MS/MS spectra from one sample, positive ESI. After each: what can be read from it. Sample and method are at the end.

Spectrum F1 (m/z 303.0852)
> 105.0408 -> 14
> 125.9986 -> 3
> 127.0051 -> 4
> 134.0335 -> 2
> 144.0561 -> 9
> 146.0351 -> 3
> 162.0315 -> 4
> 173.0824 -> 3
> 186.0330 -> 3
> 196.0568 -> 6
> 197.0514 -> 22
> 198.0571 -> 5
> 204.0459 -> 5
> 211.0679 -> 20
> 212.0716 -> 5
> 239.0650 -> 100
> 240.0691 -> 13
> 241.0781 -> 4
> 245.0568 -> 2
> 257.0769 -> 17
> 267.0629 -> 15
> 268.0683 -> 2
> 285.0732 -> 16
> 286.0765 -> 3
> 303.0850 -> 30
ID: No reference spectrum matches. No formula scored well. Neutral losses: H2O to 285.0732, 2 H2O to 267.0629. Retention 1.5 min.

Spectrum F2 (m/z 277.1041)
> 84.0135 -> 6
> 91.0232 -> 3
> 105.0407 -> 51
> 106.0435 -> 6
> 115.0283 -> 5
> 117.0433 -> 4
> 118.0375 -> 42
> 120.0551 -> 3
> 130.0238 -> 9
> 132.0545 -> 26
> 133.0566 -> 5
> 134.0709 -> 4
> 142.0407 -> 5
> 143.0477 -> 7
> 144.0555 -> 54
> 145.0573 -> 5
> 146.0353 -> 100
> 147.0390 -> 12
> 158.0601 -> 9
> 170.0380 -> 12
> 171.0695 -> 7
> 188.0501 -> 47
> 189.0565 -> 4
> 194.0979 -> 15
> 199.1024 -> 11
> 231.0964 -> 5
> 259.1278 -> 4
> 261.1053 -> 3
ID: Reads as calcium adduct ion (CaC13H21N2S+). Retention 1.5 min.

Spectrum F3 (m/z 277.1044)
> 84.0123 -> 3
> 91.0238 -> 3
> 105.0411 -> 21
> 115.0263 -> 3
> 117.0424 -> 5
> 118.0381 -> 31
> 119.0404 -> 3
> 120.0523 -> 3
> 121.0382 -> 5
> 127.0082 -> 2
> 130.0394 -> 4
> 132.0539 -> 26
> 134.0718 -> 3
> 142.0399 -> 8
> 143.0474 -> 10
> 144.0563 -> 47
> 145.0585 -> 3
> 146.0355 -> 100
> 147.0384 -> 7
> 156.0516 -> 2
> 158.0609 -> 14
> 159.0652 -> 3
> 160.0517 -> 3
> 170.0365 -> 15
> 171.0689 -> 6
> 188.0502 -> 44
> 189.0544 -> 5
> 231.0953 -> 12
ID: Reads as calcium adduct ion (CaC13H21N2S+). Retention 1.6 min.

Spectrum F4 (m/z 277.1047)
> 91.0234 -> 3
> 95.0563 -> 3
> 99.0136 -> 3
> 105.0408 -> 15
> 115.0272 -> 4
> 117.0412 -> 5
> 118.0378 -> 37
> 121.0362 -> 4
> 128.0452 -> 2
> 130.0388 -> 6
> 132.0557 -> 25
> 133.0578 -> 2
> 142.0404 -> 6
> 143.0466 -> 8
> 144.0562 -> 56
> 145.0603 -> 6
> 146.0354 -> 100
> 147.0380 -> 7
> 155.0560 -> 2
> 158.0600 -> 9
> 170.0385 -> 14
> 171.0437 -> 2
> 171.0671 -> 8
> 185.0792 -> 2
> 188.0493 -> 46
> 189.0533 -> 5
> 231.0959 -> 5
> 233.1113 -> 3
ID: Reads as calcium adduct ion (CaC13H21N2S+). Retention 1.6 min.

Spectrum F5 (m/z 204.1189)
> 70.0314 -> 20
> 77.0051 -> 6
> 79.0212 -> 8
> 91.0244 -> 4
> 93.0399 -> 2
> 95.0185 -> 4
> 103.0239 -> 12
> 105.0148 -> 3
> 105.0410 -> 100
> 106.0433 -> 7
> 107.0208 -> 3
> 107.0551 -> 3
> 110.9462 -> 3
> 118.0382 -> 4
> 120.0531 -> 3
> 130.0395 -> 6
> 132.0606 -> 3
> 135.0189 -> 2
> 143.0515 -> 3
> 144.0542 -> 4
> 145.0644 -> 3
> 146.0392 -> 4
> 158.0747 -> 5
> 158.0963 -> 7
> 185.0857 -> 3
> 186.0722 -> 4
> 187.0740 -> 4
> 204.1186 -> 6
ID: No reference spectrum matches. No formula scored well. Retention 1.7 min.

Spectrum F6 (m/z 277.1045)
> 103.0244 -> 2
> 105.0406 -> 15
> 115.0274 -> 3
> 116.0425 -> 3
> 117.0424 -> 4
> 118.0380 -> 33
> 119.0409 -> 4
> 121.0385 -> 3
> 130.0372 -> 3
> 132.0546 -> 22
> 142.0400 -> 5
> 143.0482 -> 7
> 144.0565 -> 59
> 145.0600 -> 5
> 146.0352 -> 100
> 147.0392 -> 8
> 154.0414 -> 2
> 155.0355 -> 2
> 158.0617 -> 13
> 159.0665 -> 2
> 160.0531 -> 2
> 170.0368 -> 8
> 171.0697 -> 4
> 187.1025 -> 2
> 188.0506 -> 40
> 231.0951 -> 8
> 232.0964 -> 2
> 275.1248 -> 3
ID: Reads as calcium adduct ion (CaC13H21N2S+). Retention 1.7 min.

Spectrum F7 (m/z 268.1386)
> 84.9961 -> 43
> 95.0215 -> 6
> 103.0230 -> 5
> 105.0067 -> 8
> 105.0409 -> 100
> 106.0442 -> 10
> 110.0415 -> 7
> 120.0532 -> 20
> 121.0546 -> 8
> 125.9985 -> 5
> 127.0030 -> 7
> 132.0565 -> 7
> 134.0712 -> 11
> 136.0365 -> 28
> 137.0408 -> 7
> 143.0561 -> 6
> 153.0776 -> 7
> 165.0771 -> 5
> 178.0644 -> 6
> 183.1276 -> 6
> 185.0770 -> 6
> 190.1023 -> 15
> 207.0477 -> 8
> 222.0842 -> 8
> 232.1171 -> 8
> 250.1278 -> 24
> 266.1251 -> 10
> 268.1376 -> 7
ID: Best ion formula, uncertain: C10H22NO7+. This scan alone may not settle the call. Retention 1.7 min.

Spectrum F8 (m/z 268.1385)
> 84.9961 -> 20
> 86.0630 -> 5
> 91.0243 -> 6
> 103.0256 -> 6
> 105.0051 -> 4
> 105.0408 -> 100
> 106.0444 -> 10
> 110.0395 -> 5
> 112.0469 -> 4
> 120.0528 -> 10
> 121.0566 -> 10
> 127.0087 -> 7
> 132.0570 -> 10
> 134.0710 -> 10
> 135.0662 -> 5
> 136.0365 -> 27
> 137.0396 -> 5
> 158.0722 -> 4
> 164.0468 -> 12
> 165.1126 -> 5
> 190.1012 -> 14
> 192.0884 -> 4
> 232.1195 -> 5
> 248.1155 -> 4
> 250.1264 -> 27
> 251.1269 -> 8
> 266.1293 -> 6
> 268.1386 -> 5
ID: Best ion formula, uncertain: C10H22NO7+. This scan alone may not settle the call. Retention 1.7 min.

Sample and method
Sample origin: Clitocybe nebularis
Mass spectrometer: impact HD
Study design: Wild mushroom fruiting bodies collected at a regional mushroom festival were profiled by untargeted LC-MS/MS to catalogue their metabolites. Samples are many different species with no treatment groups; blanks and QC runs are included.
Extract: methanol
Material: mushroom fruiting body tissue
Setting: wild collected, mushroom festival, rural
Title: Mount Pisgah Mushrooms 2019 Samples
Tags: Mushrooms, Mount Pisgah
